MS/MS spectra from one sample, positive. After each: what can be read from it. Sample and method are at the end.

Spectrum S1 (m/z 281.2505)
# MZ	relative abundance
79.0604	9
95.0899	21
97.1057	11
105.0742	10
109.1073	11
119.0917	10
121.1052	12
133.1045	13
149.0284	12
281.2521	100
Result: Tentative composition C18H33O2+. Eluted at 426 s.

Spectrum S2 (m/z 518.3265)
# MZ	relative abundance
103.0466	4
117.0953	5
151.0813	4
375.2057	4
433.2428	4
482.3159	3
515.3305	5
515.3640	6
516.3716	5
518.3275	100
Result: Tentative composition C26H49NO7P+. A better scan would help confirm this. Eluted at 431 s.

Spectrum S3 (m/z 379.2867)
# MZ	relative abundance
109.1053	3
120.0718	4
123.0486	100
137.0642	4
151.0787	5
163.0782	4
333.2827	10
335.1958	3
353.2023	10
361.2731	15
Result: Tentative composition C23H39O4+. A better scan would help confirm this. Some main peaks are unassigned, so the spectrum may be mixed. Eluted at 431 s.

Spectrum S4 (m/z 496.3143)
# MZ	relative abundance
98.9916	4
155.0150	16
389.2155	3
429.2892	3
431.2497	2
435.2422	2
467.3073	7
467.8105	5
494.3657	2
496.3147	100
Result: Tentative composition C24H48O8P+. The selected precursor is its M+1 isotope peak. Eluted at 432 s.

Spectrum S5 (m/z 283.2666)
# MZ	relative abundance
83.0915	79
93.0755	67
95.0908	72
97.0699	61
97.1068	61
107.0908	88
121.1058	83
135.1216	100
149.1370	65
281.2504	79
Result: Tentative composition C18H35O2+. Some main peaks are unassigned, so the spectrum may be mixed. Eluted at 434 s.

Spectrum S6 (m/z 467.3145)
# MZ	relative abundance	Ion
149.1023	2
151.0777	2	C9H11O2+
194.1300	2
317.2455	20	C19H34NaO2+
317.2898	1
318.2532	5
339.2269	3
357.2328	2
465.3051	7
467.3151	100	C28H44NaO4+ precursor
Result: Tentative composition C28H44NaO4+. A better scan would help confirm this. Estimated probability 0.80. Eluted at 438 s.

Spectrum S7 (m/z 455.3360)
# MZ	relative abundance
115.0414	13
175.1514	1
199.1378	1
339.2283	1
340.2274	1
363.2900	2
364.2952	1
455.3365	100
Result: The ion is C24H48NaO6+. A better scan would help confirm this. Eluted at 438 s.

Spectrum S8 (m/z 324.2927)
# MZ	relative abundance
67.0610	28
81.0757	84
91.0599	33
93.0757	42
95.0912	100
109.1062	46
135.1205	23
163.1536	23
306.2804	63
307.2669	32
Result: Tentative composition C20H38NO2+. A better scan would help confirm this. Some main peaks are unassigned, so the spectrum may be mixed. Eluted at 439 s.

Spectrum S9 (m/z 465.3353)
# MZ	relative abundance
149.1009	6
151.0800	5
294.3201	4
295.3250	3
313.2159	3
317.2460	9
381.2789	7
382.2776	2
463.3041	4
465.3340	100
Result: Tentative composition C29H46NaO3+. Another ion of the same compound would help confirm this. Eluted at 443 s.

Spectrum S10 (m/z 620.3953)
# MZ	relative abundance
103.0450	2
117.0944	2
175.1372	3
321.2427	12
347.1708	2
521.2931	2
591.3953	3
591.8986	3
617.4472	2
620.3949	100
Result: Candidate ion formulas, none certain: C31H59NO9P+ (66% of fragment height). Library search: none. Eluted at 453 s.

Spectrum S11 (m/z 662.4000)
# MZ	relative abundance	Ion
196.1351	1	C11H18NO2+
336.1814	1
343.2276	1
355.2197	1
549.3160	3
628.3936	1
658.4252	1
658.9310	1
659.4366	1
662.3998	100	C33H57N3NaO9+ precursor
Result: Tentatively Enniatin B, CC(C)C1OC(=O)C(C(C)C)N(C)C(=O)C(C(C)C)OC(=O)C(C(C)C)N(C)C(=O)C(C(C)C)OC(=O)C(C(C)C)N(C)C1=O (C33H57N3O9, [M+Na]+). Likely class: Peptidomimetics. Estimated probability 0.55. Eluted at 454 s.
Ranked candidates for C33H57N3O9 [M+Na]+: Enniatin B, CC(C)C1OC(=O)C(C(C)C)N(C)C(=O)C(C(C)C)OC(=O)C(C(C)C)N(C)C(=O)C(C(C)C)OC(=O)C(C(C)C)N(C)C1=O (0.55); none of these (0.45)

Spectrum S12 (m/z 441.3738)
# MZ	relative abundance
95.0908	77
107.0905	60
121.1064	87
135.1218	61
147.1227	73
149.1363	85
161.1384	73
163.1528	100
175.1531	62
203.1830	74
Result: The ion is C30H49O2+. Some main peaks are unassigned, so the spectrum may be mixed. Eluted at 456 s.

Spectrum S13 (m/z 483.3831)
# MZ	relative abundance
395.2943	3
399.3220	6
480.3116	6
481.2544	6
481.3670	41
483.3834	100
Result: Tentative composition C30H52NaO3+. Eluted at 488 s.

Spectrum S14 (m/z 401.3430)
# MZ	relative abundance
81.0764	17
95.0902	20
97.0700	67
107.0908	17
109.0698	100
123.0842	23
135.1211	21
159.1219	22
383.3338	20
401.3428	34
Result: Likely formula C27H44O2 ([M+H]+, ion C27H45O2+). Some main peaks are unassigned, so the spectrum may be mixed. Eluted at 493 s.

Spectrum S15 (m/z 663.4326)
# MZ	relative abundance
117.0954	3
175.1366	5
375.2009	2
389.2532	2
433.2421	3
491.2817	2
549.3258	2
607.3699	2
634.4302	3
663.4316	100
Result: Neutral losses: C4H8 to 607.3699. No formula scored well. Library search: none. Eluted at 494 s.

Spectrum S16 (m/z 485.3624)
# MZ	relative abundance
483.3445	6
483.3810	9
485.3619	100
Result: The ion is C29H50NaO4+. Another ion of the same compound would help confirm this. Eluted at 498 s.

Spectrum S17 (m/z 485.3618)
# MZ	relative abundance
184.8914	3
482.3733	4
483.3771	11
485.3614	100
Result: The ion is C29H50NaO4+. Another ion of the same compound would help confirm this. Eluted at 506 s.

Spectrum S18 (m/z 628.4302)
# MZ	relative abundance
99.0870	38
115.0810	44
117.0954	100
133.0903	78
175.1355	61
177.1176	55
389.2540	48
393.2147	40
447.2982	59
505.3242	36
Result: Reads as siloxane background ion. A better scan would help confirm this. Estimated probability 0.93. Eluted at 539 s.

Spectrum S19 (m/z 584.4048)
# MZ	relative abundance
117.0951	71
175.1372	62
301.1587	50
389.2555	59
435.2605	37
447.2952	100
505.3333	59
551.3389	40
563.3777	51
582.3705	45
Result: Tentative composition C28H58NO11+. The call may need more than this one scan. Some main peaks are unassigned, so the spectrum may be mixed. Eluted at 547 s.

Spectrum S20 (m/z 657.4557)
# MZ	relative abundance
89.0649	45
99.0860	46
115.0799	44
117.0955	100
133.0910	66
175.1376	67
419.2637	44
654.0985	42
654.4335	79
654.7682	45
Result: Tentative composition C34H66NaO10+. The call may need more than this one scan. Some main peaks are unassigned, so the spectrum may be mixed. Eluted at 574 s.

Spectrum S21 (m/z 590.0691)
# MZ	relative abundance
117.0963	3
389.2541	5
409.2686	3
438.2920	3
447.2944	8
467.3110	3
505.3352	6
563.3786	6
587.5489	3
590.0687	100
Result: Reads as inorganic or metal-containing ion. A better scan would help confirm this. Estimated probability 0.78. Eluted at 605 s.

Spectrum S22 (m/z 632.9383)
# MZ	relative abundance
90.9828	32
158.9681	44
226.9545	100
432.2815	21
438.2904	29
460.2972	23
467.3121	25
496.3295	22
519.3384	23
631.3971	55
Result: Reads as inorganic or metal-containing ion. A better scan would help confirm this. Estimated probability 0.77. Eluted at 714 s.

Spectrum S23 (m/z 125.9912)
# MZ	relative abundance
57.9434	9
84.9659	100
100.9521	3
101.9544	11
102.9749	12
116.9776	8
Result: Reads as inorganic or metal-containing ion. Estimated probability 0.80. Eluted at 746 s.

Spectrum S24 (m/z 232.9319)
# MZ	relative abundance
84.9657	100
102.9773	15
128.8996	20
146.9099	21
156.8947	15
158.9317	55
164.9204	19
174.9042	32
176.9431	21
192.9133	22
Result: Reads as inorganic or metal-containing ion. Estimated probability 0.80. Eluted at 748 s.

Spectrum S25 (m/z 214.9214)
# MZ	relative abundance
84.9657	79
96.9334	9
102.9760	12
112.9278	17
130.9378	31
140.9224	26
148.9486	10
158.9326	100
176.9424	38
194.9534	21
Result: Reads as inorganic or metal-containing ion. Estimated probability 0.80. Eluted at 748 s.

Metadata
Organism: Mus musculus
MS platform: impact
Method: LC-MS C18 positive ESI, maXis Impact
Treatment: Trypanosoma cruzi infection (CL+Luc)
Extract: 50% methanol
Material: feces
Latitude and longitude as deposited: 32.84 N, 117.26 W
Health: Chagas disease (infected)
Time: day 64 post-infection
Infection phase: post
Keywords: Chagas, fecal, Trypanosoma cruzi
